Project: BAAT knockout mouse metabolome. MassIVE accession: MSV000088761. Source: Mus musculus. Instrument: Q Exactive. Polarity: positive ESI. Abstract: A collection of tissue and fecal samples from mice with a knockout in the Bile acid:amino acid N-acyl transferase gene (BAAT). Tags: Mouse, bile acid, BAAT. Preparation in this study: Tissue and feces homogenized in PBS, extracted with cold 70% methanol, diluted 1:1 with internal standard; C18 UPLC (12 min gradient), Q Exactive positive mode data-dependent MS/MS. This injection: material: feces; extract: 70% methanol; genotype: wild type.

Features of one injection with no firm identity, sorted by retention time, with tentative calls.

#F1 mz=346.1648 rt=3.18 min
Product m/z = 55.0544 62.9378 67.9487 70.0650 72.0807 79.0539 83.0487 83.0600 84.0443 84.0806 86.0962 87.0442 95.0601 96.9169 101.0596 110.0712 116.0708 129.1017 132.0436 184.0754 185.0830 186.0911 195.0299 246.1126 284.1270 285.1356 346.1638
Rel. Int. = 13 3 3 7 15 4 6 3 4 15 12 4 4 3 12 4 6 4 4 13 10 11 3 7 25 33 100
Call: Candidate ion formulas, none certain: C19H24NO5+, score 0.73. Under C19H24NO5+: main product ions: 284.1270 C17H18NO3+, 246.1126 C14H16NO3+, 186.0911 C12H12NO+, 184.0754 C12H10NO+, 132.0436 C8H6NO+, 116.0708 C5H10NO2+, 101.0596 C5H9O2+, 87.0442 C4H7O2+, 86.0962 C5H12N+, 84.0806 C5H10N+, 84.0443 C4H6NO+, 83.0487 C5H7O+, 79.0539 C6H7+, 72.0807 C4H10N+, 70.0650 C4H8N+, 55.0544 C4H7+. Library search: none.

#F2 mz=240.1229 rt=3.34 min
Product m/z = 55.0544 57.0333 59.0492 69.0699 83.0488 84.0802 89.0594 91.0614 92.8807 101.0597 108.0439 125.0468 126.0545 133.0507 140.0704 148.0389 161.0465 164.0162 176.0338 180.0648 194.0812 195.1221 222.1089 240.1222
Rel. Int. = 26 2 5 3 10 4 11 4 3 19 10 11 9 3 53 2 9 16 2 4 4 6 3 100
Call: Ion formula probably C12H18NO4+.
Peak assignments: 240.1222 C12H18NO4+ (precursor) | 194.0812 C10H12NO3+ | 180.0648 C9H10NO3+ | 161.0465 C9H7NO2+• | 140.0704 C7H10NO2+ | 126.0545 C6H8NO2+ | 125.0468 C6H7NO2+• | 108.0439 C6H6NO+ | 101.0597 C5H9O2+ | 89.0594 C4H9O2+ | 84.0802 C5H10N+ | 83.0488 C5H7O+ | 69.0699 C5H9+ | 59.0492 C3H7O+ | 55.0544 C4H7+
Possible structures for C12H17NO4 [M+H]+ (probability): 4-(3-hydroxy-4-methoxyanilino)pentanoic acid, COc1ccc(NC(C)CCC(=O)O)cc1O 0.10 | not listed 0.90

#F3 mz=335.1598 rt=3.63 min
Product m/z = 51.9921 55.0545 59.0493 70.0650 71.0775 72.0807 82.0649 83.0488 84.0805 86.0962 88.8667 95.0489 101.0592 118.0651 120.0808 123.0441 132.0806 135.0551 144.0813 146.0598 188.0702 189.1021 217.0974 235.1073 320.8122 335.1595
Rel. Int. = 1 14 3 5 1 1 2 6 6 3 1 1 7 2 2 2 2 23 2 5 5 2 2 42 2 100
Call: Candidate ion formulas, none certain: C17H23N2O5+, score 0.66. Under C17H23N2O5+: fragment formulas: 235.1073 C12H15N2O3+, 188.0702 C11H10NO2+, 146.0598 C9H8NO+, 144.0813 C10H10N+, 135.0551 C7H7N2O+, 132.0806 C9H10N+, 123.0441 C7H7O2+, 120.0808 C8H10N+, 118.0651 C8H8N+, 101.0592 C5H9O2+, 86.0962 C5H12N+, 84.0805 C5H10N+, 83.0488 C5H7O+, 70.0650 C4H8N+, 59.0493 C3H7O+, 55.0545 C4H7+. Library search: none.

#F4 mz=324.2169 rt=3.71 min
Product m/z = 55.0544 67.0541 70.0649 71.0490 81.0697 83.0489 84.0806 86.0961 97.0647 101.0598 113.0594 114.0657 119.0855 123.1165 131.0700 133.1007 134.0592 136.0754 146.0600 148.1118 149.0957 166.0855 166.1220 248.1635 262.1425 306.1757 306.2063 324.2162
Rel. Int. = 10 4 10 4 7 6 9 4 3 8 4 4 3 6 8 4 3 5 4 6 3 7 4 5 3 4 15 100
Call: Ion formula probably C18H30NO4+. A better scan would help confirm this.
Peak assignments: 324.2162 C18H30NO4+ (precursor) | 306.2063 C18H28NO3+ | 262.1425 C15H20NO3+ | 248.1635 C15H22NO2+ | 166.1220 C10H16NO+ | 166.0855 C9H12NO2+ | 149.0957 C10H13O+ | 148.1118 C10H14N+ | 146.0600 C9H8NO+ | 136.0754 C8H10NO+ | 134.0592 C8H8NO+ | 133.1007 C10H13+ | 131.0700 C6H11O3+ | 123.1165 C9H15+ | 119.0855 C9H11+ | 113.0594 C6H9O2+ | 101.0598 C5H9O2+ | 97.0647 C6H9O+ | 86.0961 C5H12N+ | 84.0806 C5H10N+ | 83.0489 C5H7O+ | 81.0697 C6H9+ | 71.0490 C4H7O+ | 70.0649 C4H8N+ | 67.0541 C5H7+ | 55.0544 C4H7+

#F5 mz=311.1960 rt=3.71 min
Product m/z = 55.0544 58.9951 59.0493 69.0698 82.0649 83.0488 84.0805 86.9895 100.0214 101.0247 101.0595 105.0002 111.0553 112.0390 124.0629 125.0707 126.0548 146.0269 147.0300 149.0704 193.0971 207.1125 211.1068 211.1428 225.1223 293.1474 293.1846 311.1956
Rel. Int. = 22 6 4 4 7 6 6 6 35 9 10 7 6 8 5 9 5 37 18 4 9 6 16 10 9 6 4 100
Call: Composition C16H27N2O4+; not identified further. Another ion of the same compound would help confirm this.
Peak assignments: 311.1956 C16H27N2O4+ (precursor) | 293.1846 C16H25N2O3+ | 225.1223 C11H17N2O3+ | 211.1068 C10H15N2O3+ | 207.1125 C11H15N2O2+ | 193.0971 C10H13N2O2+ | 149.0704 C8H9N2O+ | 126.0548 C6H8NO2+ | 125.0707 C6H9N2O+ | 124.0629 C6H8N2O+• | 112.0390 C5H6NO2+ | 111.0553 C5H7N2O+ | 101.0595 C5H9O2+ | 84.0805 C5H10N+ | 83.0488 C5H7O+ | 82.0649 C5H8N+ | 69.0698 C5H9+ | 59.0493 C3H7O+ | 55.0544 C4H7+

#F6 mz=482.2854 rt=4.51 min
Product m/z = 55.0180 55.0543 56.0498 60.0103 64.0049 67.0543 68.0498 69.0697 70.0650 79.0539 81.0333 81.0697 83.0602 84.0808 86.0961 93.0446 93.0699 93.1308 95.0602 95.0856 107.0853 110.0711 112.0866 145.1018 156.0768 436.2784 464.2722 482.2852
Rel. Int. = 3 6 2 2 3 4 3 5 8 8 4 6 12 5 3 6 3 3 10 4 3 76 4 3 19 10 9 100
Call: Ion formula probably C24H40N3O7+. Class: Carboxylic acids and derivatives.
Peak assignments: 482.2852 C24H40N3O7+ (precursor) | 436.2784 C23H38N3O5+ | 156.0768 C6H10N3O2+ | 145.1018 C11H13+ | 112.0866 C5H10N3+ | 110.0711 C5H8N3+ | 95.0856 C7H11+ | 95.0602 C5H7N2+ | 93.0446 C5H5N2+ | 84.0808 C5H10N+ | 83.0602 C4H7N2+ | 81.0697 C6H9+ | 81.0333 C5H5O+ | 79.0539 C6H7+ | 70.0650 C4H8N+ | 69.0697 C5H9+ | 67.0543 C5H7+ | 55.0543 C4H7+

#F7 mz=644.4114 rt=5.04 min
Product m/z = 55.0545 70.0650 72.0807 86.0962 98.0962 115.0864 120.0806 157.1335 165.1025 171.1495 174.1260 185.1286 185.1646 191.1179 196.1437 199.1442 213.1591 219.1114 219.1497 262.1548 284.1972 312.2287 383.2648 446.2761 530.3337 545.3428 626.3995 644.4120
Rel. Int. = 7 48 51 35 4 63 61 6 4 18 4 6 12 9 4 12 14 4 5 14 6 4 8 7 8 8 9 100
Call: Ion formula probably C33H54N7O6+. Class: Carboxylic acids and derivatives.
Peak assignments: 644.4120 C33H54N7O6+ (precursor) | 626.3995 C33H52N7O5+ | 545.3428 C28H45N6O5+ | 530.3337 C28H44N5O5+ | 446.2761 C23H36N5O4+ | 383.2648 C19H35N4O4+ | 284.1972 C14H26N3O3+ | 262.1548 C14H20N3O2+ | 219.1497 C13H19N2O+ | 213.1591 C11H21N2O2+ | 199.1442 C10H19N2O2+ | 196.1437 C10H18N3O+ | 191.1179 C11H15N2O+ | 185.1646 C10H21N2O+ | 185.1286 C9H17N2O2+ | 171.1495 C9H19N2O+ | 165.1025 C9H13N2O+ | 157.1335 C8H17N2O+ | 120.0806 C8H10N+ | 115.0864 C5H11N2O+ | 98.0962 C6H12N+ | 86.0962 C5H12N+ | 72.0807 C4H10N+ | 70.0650 C4H8N+ | 55.0545 C4H7+

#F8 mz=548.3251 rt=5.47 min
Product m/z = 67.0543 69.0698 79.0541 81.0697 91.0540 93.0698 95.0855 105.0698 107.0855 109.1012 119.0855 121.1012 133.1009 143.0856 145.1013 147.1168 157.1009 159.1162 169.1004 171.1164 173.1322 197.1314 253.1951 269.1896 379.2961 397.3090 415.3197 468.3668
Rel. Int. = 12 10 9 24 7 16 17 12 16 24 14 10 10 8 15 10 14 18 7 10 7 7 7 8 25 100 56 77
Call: Composition C27H50NO8S+; not identified further. Class: Steroids and steroid derivatives.
Peak assignments: 468.3668 C27H50NO5+ | 269.1896 C19H25O+ | 253.1951 C19H25+ | 197.1314 C15H17+ | 173.1322 C13H17+ | 171.1164 C13H15+ | 169.1004 C13H13+ | 159.1162 C12H15+ | 157.1009 C12H13+ | 147.1168 C11H15+ | 145.1013 C11H13+ | 143.0856 C11H11+ | 133.1009 C10H13+ | 121.1012 C9H13+ | 119.0855 C9H11+ | 109.1012 C8H13+ | 107.0855 C8H11+ | 105.0698 C8H9+ | 95.0855 C7H11+ | 93.0698 C7H9+ | 91.0540 C7H7+ | 81.0697 C6H9+ | 79.0541 C6H7+ | 69.0698 C5H9+ | 67.0543 C5H7+
